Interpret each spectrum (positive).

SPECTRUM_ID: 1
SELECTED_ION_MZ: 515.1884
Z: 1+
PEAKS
* 85.0296	16
* 118.0875	18
* 127.0403	11
* 137.0610	21 C8H9O2+
* 159.0439	78 C10H7O2+
* 163.0411	44
* 185.0447	53 C8H9O5+
* 213.0397	17 C9H9O6+
* 287.0580	13
* 305.0834	10
* 324.0247	68
* 324.1047	14
* 325.0312	100 C15H10NaO7+
* 353.1395	21 C21H21O5+
ID: Tentative composition C25H32NaO10+. RT = 2.7 min.
Chance of each structure for C25H32O10 [M+Na]+: 12-palmatoside G, CC12CC(c3ccoc3)OC(=O)C1CCC1(COC3OC(CO)C(O)C(O)C3O)C(=O)C=CCC12 (0.13); other (0.87)

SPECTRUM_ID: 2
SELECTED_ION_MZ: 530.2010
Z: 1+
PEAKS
* 163.0409	7
* 167.0706	10 C9H11O3+
* 177.0547	13 C10H9O3+
* 195.0923	8
* 207.0922	12
* 220.1008	6
* 240.1227	36 C12H18NO4+
* 252.1234	17 C13H18NO4+
* 258.1101	34 C13H17NNaO3+
* 270.1334	100 C13H20NO5+
* 271.1371	20
* 424.1722	10 C22H27NNaO6+
* 484.1934	24 C24H31NNaO8+ loss of CH2O2
* 485.2068	7
ID: Tentative composition C25H33NNaO10+. Another ion of the same compound would help confirm this. RT = 2.9 min

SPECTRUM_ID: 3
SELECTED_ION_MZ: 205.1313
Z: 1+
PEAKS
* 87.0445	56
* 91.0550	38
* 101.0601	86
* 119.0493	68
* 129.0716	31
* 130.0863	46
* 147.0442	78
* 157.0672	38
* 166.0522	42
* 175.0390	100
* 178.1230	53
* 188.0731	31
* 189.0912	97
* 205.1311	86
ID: Composition C10H18N2NaO+; not identified further. This scan alone may not settle the call. Much of the strong signal is not assigned to this ion. RT = 3.0 min

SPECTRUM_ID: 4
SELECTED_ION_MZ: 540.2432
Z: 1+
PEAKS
* 85.0290	21 C4H5O2+
* 137.0616	14
* 159.0805	19 C11H11O+
* 167.0726	13 C12H9N+•
* 187.0755	33 C12H11O2+
* 189.0911	17 C12H13O2+
* 207.1019	17 C12H15O3+
* 219.1016	84 C13H15O3+
* 220.1088	13
* 237.1121	100 C13H17O4+
* 238.1155	15
* 287.0551	27 C15H11O6+
* 303.0498	24
* 361.0229	19
ID: [M+NH4]+ of C26H34O11; probably Isolariciresinol 9-O-glucoside, COc1cc(C2c3cc(O)c(OC)cc3CC(COC3OC(CO)C(O)C(O)C3O)C2CO)ccc1O or a near isomer. RT = 2.7 min

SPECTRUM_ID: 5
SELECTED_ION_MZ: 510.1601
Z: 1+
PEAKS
* 85.0299	5
* 189.0911	5 C12H13O2+
* 237.0758	9 C12H13O5+
* 238.0791	7
* 287.0836	3
* 302.0544	3
* 302.1021	100 C16H16NO5+
* 303.0529	3
* 303.1054	23
* 330.0971	45 C17H16NO6+
* 331.1003	12
* 347.0829	4
* 348.1121	8
* 471.0986	3
ID: Tentative composition C23H28NO12+. RT = 2.8 min

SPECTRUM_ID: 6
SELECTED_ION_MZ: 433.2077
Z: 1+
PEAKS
* 83.0506	5
* 111.0443	15 C6H7O2+
* 127.0770	5
* 129.0564	5
* 155.0703	100 C8H11O3+
* 156.0738	11
* 166.0521	7
* 173.0809	21 C8H13O4+
* 217.1069	14 C10H17O5+
* 303.0499	23
* 353.0713	6
* 379.0884	5
* 389.1803	7 C18H29O9+ loss of C2H4O
* 433.2064	30 C20H33O10+ (precursor)
ID: [2M+H]+ of C10H16O5; best candidate, uncertain: Lactone G (AA-DEG), O=C1CCCCC(=O)OCCOCCO1. Another ion of the same compound would help confirm this. RT = 2.9 min

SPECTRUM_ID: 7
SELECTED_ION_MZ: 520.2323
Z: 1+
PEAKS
* 76.0229	11
* 81.0713	8
* 116.0182	7
* 162.0220	28 C5H8NO3S+
* 163.0388	14 C9H7O3+
* 177.1300	8
* 179.0484	15 C5H11N2O3S+
* 195.1406	9
* 252.1459	8 C10H22NO6+
* 270.1564	20 C10H24NO7+
* 288.1632	15 C14H26NO3S+
* 312.1328	7
* 373.1794	100 C17H29N2O5S+
* 374.1831	22
ID: Likely formula C22H37N3O9S ([M+H]+, ion C22H38N3O9S+). Likely class: Carboxylic acids and derivatives. RT = 2.9 min

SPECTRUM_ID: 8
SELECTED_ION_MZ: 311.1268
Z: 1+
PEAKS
* 137.0598	77 C8H9O2+
* 151.0410	20
* 161.0596	18 C10H9O2+
* 175.0777	7
* 187.0756	26 C12H11O2+
* 191.0882	16
* 219.0804	40 C16H11O+ loss of C3H8O3
* 220.0883	10
* 247.0757	18 C17H11O2+ loss of C2H8O2
* 251.1066	100 C17H15O2+ loss of C2H4O2
* 252.1095	19
* 279.1014	59 C18H15O3+ loss of CH4O
* 280.1109	16 C18H16O3+•
* 296.1067	6
ID: Tentative composition C19H19O4+. This scan alone may not settle the call. RT = 2.7 min

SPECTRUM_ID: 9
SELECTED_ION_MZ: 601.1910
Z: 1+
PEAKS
* 159.0429	6 C8H8NaO2+
* 163.0408	6
* 177.0565	4
* 267.2981	3
* 287.0565	9 C15H11O6+
* 353.0057	6
* 353.1421	6 C12H26NaO10+
* 391.0366	5
* 425.6673	3
* 469.0632	3
* 515.1992	4
* 557.1995	39 C27H34NaO11+ loss of CO2
* 558.2064	21
* 601.1887	100 C28H34NaO13+ (precursor)
ID: Tentative composition C28H34NaO13+. This scan alone may not settle the call. RT = 2.9 min

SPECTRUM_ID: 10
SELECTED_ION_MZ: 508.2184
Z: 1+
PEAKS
* 121.0650	9 C8H9O+
* 131.0492	7 C9H7O+
* 148.0519	11 C9H8O2+•
* 149.0598	23 C9H9O2+
* 162.0311	7
* 163.0390	4
* 163.0754	6 C10H11O2+
* 177.0546	25 C10H9O3+
* 181.0859	9 C10H13O3+
* 191.0702	27 C11H11O3+
* 209.0807	31 C11H13O4+
* 210.0863	7
* 237.0756	100 C12H13O5+
* 238.0791	17
ID: Likely formula C25H30O10 ([M+NH4]+, ion C25H34NO10+). RT = 3.0 min

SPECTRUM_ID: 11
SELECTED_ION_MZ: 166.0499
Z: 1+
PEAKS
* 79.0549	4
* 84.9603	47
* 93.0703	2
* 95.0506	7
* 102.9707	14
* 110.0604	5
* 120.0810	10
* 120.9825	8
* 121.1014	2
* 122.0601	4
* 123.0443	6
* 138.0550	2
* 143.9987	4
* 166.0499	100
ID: Reads as calcium adduct ion (CaC2H12N3O3+). RT = 2.7 min

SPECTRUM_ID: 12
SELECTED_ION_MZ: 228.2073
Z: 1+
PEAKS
* 81.0712	7
* 86.0616	22
* 95.0867	6 C7H11+
* 98.9766	8
* 116.9872	7
* 156.1383	100 C9H18NO+ loss of C3H8N2
* 157.1434	6
* 163.9420	9
* 170.0828	6
* 177.0085	9
* 181.9529	8
* 183.1495	93 C10H19N2O+ loss of C2H7N
* 184.1550	9
* 193.1242	8
ID: Tentative composition C12H26N3O+. This scan alone may not settle the call. RT = 3.0 min

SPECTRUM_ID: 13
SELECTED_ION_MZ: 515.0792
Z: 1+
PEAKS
* 127.0405	1
* 137.0612	1
* 163.0410	4
* 213.0376	6 C7H10NaO6+
* 232.0742	4 C13H12O4+•
* 287.0580	1
* 303.1371	1
* 324.0239	21 C15H9NaO7+•
* 325.0311	21 C15H10NaO7+
* 326.0390	3 C15H11NaO7+•
* 345.0515	1
* 380.3712	1
* 471.0840	2
* 515.0795	100 C22H20NaO13+ (precursor)
ID: [M+Na]+ of C22H20O13; a weak lead is Methyl quercitin glucuronide, COC(=O)C1OC(Oc2c(-c3ccc(O)c(O)c3)oc3cc(O)cc(O)c3c2=O)C(O)C(O)C1O or something close to it. Likely class: Flavonoids. RT = 2.8 min.
Chance of each structure for C22H20O13 [M+Na]+: COC1OC(C(=O)Oc2c(-c3ccc(O)c(O)c3)oc3cc(O)cc(O)c3c2=O)C(O)C(O)C1O (in silico) (0.04); Methyl quercitin glucuronide, COC(=O)C1OC(Oc2c(-c3ccc(O)c(O)c3)oc3cc(O)cc(O)c3c2=O)C(O)C(O)C1O (0.03); O=C(O)CC1OC(Oc2c(-c3ccc(O)c(O)c3)oc3cc(O)cc(O)c3c2=O)C(O)C(O)C1O (in silico) (0.03); other (0.90)

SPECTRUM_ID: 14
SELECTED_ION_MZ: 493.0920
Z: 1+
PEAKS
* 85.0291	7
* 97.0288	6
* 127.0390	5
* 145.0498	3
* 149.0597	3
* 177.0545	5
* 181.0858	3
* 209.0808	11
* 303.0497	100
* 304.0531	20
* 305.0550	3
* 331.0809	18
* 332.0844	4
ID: Small ions: 97.0288 C5H5O2+, 85.0291 C4H5O2+. Candidate ion formulas, none certain: C29H17O8+ (92% of fragment height); C21H21N2O10S+ (100% of fragment height). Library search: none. RT = 2.9 min

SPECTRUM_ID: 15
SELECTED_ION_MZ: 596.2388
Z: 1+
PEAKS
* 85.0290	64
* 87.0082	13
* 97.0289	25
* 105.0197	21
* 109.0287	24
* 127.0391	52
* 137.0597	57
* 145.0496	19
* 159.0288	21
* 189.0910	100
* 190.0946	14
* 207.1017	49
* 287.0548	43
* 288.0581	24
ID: Small ions: 127.0391 C6H7O3+, 109.0287 C6H5O2+, 97.0289 C5H5O2+, 87.0082 C3H3O3+, 85.0290 C4H5O2+. Candidate ion formulas, none certain: C34H34N3O7+ (92% of fragment height). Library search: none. RT = 2.9 min

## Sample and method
Sample origin: Zea mays
Acquired on: Q-Exactive
This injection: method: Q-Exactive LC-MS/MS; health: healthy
Data set: 3D-Maize I
